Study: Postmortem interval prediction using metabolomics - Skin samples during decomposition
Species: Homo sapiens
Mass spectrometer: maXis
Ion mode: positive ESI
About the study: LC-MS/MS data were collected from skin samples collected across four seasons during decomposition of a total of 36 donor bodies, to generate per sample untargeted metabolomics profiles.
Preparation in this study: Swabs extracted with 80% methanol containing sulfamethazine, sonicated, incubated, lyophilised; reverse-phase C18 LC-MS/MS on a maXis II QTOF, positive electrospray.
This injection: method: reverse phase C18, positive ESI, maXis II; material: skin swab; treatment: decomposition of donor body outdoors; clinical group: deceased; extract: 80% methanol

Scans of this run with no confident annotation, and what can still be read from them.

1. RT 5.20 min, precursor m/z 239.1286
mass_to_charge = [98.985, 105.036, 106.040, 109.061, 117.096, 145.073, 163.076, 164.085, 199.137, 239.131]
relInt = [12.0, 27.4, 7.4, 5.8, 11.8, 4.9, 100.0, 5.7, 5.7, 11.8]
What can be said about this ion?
Ion C13H19O4+, likely [M+H]+ of C13H18O4; structure open. Likely class: Benzene and substituted derivatives. A better scan would help confirm this. Confidence 0.91.
Chance of each structure for C13H18O4 [M+H]+: 1-(2-hydroxypropoxy)propan-2-yl benzoate, CC(O)COCC(C)OC(=O)c1ccccc1: 0.17; 1-(1-hydroxypropan-2-yloxy)propan-2-yl benzoate, CC(CO)OCC(C)OC(=O)c1ccccc1: 0.08; 2-(2-hydroxypropoxy)propyl benzoate, CC(O)COC(C)COC(=O)c1ccccc1: 0.08; 3-(3-hydroxypropoxy)propyl benzoate, O=C(OCCCOCCCO)c1ccccc1: 0.05; 2-(1-hydroxypropan-2-yloxy)propyl benzoate, CC(CO)OC(C)COC(=O)c1ccccc1: 0.04; not listed: 0.58
Assigned peaks: 163.076 C10H11O2+

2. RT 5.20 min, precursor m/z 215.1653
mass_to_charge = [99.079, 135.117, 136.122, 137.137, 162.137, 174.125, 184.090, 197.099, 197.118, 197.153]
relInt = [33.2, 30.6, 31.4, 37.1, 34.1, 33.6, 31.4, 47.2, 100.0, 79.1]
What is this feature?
Ion formula C12H23O3+; adduct and structure open. A better scan would help confirm this. Much of the strong signal is not assigned to this ion.

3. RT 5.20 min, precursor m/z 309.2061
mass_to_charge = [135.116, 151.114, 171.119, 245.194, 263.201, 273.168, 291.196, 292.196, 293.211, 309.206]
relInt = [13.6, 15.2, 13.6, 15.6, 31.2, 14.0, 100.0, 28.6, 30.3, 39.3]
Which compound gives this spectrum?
Tentative composition C18H29O4+. Confidence 0.89.
Assigned peaks: 135.116 C10H15+; 263.201 C17H27O2+; 291.196 C18H27O3+; 309.206 C18H29O4+ (precursor)

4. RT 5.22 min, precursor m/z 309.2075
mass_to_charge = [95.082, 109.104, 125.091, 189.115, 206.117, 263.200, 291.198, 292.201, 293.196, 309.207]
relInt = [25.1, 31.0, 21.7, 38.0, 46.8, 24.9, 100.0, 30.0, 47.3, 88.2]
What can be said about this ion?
Tentative composition C18H29O4+. A better scan would help confirm this. Much of the strong signal is not assigned to this ion.

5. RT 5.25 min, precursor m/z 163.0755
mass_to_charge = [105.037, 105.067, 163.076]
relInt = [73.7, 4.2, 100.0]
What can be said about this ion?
Ion formula C10H11O2+; adduct and structure open. A better scan would help confirm this.

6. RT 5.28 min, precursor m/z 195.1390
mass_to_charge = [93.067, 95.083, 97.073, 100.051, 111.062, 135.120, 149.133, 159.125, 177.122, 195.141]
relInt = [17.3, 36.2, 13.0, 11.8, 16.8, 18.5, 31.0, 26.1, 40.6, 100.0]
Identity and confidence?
Mass differences fit CH2O2 to 149.133, C2H4O2 to 135.120. By mass alone: 149.133 C11H17+. No confident formula. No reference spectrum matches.

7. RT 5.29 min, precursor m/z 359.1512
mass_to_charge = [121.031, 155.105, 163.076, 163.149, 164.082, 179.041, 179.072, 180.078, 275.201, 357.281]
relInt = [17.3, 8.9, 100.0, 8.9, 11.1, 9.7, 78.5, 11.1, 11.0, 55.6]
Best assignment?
Ion C20H23O6+, likely [M+H]+ of C20H22O6; structure open. A better scan would help confirm this. Confidence 0.78.
Assigned peaks: 163.076 C10H11O2+; 163.149 C12H19+; 179.072 C10H11O3+

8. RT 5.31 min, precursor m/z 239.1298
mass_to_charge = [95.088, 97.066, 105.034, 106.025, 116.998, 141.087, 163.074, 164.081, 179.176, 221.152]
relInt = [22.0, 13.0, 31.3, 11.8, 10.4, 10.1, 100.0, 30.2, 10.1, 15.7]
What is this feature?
Ion C13H19O4+, likely [M+H]+ of C13H18O4; structure open. Likely class: Benzene and substituted derivatives. A better scan would help confirm this. Confidence 0.89.
Chance of each structure for C13H18O4 [M+H]+: 1-(2-hydroxypropoxy)propan-2-yl benzoate, CC(O)COCC(C)OC(=O)c1ccccc1: 0.16; 1-(1-hydroxypropan-2-yloxy)propan-2-yl benzoate, CC(CO)OCC(C)OC(=O)c1ccccc1: 0.07; 2-(2-hydroxypropoxy)propyl benzoate, CC(O)COC(C)COC(=O)c1ccccc1: 0.07; 3-(3-hydroxypropoxy)propyl benzoate, O=C(OCCCOCCCO)c1ccccc1: 0.05; 2-(1-hydroxypropan-2-yloxy)propyl benzoate, CC(CO)OC(C)COC(=O)c1ccccc1: 0.04; not listed: 0.61
Assigned peaks: 97.066 C6H9O+; 105.034 C7H5O+; 163.074 C10H11O2+

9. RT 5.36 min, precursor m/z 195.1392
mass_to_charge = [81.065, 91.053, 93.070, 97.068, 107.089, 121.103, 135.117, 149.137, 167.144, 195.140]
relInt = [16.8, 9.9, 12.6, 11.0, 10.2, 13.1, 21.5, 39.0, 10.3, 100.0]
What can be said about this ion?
Tentative composition C12H19O2+.

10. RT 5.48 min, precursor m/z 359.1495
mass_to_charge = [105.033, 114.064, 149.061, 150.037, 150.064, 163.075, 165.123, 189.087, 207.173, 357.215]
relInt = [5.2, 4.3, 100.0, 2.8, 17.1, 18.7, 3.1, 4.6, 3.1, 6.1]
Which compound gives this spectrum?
Likely Triethylene glycol dibenzoate, O=C(OCCOCCOCCOC(=O)c1ccccc1)c1ccccc1 (C20H22O6, [M+H]+). A better scan would help confirm this. Confidence 0.77.
Chance of each structure for C20H22O6 [M+H]+: Triethylene glycol dibenzoate, O=C(OCCOCCOCCOC(=O)c1ccccc1)c1ccccc1: 0.77; not listed: 0.23
Assigned peaks: 105.033 C7H5O+ benzoyl; 149.061 C9H9O2+ (piece *CCOC(=O)c1ccccc1); 163.075 C10H11O2+

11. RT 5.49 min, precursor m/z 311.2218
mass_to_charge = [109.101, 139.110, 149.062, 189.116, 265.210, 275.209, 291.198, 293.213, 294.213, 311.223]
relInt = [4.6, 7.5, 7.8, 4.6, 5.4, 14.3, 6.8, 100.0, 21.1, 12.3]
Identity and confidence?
Ion C18H31O4+, likely [M+H]+ of C18H30O4; structure open. Confidence 0.79.
Chance of each structure for C18H30O4 [M+H]+: Plymuthipyranone B, CCCCCCCCCC1CC(=O)C(=C(O)CCC)C(=O)O1: 0.13; 3-(1-hydroxyoctylidene)-6-pentyloxane-2,4-dione, CCCCCCCC(O)=C1C(=O)CC(CCCCC)OC1=O: 0.04; not listed: 0.83
Assigned peaks: 109.101 C8H13+; 139.110 C9H15O+; 293.213 C18H29O3+; 311.223 C18H31O4+ (precursor)

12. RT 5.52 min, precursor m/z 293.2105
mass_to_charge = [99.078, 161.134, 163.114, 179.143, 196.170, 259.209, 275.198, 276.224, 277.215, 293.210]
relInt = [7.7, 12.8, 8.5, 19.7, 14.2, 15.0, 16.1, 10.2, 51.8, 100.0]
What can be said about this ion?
Tentative composition C18H29O3+.

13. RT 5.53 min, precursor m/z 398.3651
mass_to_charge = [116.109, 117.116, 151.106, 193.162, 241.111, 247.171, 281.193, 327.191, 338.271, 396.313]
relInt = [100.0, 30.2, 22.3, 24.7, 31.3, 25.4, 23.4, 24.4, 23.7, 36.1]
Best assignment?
Tentative composition C24H48NO3+. A better scan would help confirm this.

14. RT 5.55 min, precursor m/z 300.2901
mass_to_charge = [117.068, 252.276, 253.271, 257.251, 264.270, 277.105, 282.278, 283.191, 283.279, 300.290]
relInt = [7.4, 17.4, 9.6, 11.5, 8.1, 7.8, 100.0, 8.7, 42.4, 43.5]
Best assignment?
Ion C18H38NO2+, likely [M+H]+ of C18H37NO2; structure open. Confidence 0.90.
Assigned peaks: 264.270 C18H34N+; 282.278 C18H36NO+; 300.290 C18H38NO2+ (precursor)

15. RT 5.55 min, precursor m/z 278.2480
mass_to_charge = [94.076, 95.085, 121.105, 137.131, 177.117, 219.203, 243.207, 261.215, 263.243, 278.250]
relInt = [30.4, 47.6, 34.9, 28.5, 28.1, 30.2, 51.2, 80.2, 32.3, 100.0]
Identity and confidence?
Ion formula C18H32NO+; adduct and structure open. A better scan would help confirm this. Much of the strong signal is not assigned to this ion.

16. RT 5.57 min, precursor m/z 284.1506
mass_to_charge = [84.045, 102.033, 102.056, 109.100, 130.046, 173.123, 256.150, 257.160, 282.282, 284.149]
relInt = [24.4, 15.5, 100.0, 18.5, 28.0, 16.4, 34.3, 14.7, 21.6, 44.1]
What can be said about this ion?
By mass alone: 102.056 C4H8NO2+, 84.045 C4H6NO+. No confident formula. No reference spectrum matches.

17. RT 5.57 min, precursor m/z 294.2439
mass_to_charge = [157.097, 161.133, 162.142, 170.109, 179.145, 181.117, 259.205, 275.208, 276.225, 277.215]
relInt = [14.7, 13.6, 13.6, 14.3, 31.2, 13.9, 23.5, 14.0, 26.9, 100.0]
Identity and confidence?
Tentative composition C18H32NO2+. Confidence 0.81.
Assigned peaks: 161.133 C12H17+; 179.145 C12H19O+; 259.205 C18H27O+; 277.215 C18H29O2+

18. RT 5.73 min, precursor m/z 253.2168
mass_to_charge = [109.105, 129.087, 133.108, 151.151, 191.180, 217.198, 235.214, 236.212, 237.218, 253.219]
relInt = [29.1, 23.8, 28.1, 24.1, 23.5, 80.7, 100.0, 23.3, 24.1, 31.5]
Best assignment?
Tentative composition C16H29O2+. A better scan would help confirm this. Much of the strong signal is not assigned to this ion.

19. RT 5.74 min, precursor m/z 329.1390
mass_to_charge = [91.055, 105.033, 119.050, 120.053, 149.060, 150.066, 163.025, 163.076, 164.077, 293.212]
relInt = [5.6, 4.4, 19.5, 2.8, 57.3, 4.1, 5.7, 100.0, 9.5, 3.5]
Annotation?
Tentatively 2-(2-benzoyloxyethoxy)ethyl 4-methylbenzoate, Cc1ccc(C(=O)OCCOCCOC(=O)c2ccccc2)cc1 (C19H20O5, [M+H]+). Likely class: Benzene and substituted derivatives. Confidence 0.60.
Chance of each structure for C19H20O5 [M+H]+: 2-(2-benzoyloxyethoxy)ethyl 4-methylbenzoate, Cc1ccc(C(=O)OCCOCCOC(=O)c2ccccc2)cc1: 0.60; not listed: 0.40
Assigned peaks: 91.055 C7H7+; 105.033 C7H5O+; 119.050 C8H7O+; 149.060 C9H9O2+; 163.076 C10H11O2+

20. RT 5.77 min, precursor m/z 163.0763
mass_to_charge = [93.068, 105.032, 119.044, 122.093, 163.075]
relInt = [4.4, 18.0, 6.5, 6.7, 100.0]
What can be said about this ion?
Ion C10H11O2+, likely [M+H]+ of C10H10O2; structure open. A better scan would help confirm this. Confidence 0.79.
Chance of each structure for C10H10O2 [M+H]+: Allyl benzoate, C=CCOC(=O)c1ccccc1: 0.28; Benzoylacetone, CC(=O)CC(=O)c1ccccc1: 0.09; 1-(7-methoxycyclohepta-1,3,4,6-tetraen-1-yl)ethanone, COC1=CC=C=CC=C1C(C)=O: 0.09; not listed: 0.54
Assigned peaks: 105.032 C7H5O+; 163.075 C10H11O2+ (precursor)

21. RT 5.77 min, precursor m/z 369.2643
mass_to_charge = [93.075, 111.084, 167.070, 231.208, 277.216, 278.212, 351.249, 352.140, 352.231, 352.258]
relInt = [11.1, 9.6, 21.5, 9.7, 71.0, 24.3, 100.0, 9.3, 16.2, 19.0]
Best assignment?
Ion C21H37O5+, likely [M+H]+ of C21H36O5; structure open. A better scan would help confirm this. Confidence 0.75.
Assigned peaks: 167.070 C9H11O3+; 277.216 C18H29O2+

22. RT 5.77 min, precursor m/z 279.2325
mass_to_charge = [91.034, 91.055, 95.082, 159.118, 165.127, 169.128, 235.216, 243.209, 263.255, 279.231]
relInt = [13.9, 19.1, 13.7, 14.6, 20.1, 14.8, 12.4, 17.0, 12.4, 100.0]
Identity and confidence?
Tentative composition C18H31O2+.

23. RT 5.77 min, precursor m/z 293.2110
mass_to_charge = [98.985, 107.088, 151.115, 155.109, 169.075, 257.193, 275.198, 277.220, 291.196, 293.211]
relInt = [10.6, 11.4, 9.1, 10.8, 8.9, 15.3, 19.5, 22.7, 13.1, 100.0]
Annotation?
Tentative composition C18H29O3+.

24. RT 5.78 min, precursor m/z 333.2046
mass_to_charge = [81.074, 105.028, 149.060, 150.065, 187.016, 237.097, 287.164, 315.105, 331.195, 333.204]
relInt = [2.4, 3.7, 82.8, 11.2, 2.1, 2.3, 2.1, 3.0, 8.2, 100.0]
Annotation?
Tentative composition C20H29O4+. Confidence 0.57.
Assigned peaks: 149.060 C9H9O2+; 333.204 C20H29O4+ (precursor)

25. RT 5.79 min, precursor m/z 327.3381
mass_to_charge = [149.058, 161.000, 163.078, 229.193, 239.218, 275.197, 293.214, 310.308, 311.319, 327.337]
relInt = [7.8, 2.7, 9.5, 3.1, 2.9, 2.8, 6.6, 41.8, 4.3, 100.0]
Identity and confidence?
Ion C20H43N2O+, likely [M+H]+ of C20H42N2O; structure open. Confidence 0.71.
Chance of each structure for C20H42N2O [M+H]+: N-(2-aminoethyl)octadecanamide, CCCCCCCCCCCCCCCCCC(=O)NCCN: 0.13; 4-amino-N-hexadecylbutanamide, CCCCCCCCCCCCCCCCNC(=O)CCCN: 0.04; not listed: 0.83
Assigned peaks: 310.308 C20H40NO+; 327.337 C20H43N2O+ (precursor)

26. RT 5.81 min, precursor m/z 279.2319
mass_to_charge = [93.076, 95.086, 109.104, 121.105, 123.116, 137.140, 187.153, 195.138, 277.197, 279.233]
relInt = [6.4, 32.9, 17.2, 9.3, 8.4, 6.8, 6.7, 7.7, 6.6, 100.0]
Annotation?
Tentative composition C18H31O2+.

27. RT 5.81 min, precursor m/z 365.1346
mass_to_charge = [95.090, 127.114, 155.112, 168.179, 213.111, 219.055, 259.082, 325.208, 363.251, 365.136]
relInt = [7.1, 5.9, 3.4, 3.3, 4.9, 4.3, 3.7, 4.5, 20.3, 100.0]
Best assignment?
Ion formula C20H22NaO5+; adduct and structure open. This ion alone may not settle the call.

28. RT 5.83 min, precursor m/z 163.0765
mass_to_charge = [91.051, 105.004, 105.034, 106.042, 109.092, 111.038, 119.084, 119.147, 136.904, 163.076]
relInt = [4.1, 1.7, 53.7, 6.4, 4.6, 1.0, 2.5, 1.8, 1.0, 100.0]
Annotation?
Ion C10H11O2+, likely [M+H]+ of C10H10O2; structure open. A better scan would help confirm this. Confidence 0.80.
Chance of each structure for C10H10O2 [M+H]+: Benzoylacetone, CC(=O)CC(=O)c1ccccc1: 0.31; Allyl benzoate, C=CCOC(=O)c1ccccc1: 0.11; 1-(7-methoxycyclohepta-1,3,4,6-tetraen-1-yl)ethanone, COC1=CC=C=CC=C1C(C)=O: 0.09; not listed: 0.49
Assigned peaks: 105.034 C7H5O+; 163.076 C10H11O2+ (precursor)

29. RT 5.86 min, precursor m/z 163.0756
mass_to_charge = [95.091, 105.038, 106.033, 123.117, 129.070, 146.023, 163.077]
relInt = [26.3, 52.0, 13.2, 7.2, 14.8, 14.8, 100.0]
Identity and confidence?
Tentative composition C10H11O2+. A better scan would help confirm this.

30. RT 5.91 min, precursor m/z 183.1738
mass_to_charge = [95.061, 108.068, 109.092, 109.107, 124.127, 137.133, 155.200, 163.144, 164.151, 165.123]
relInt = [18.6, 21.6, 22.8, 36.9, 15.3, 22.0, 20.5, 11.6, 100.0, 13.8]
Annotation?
Ion formula C12H23O+; adduct and structure open. A better scan would help confirm this. Much of the strong signal is not assigned to this ion.
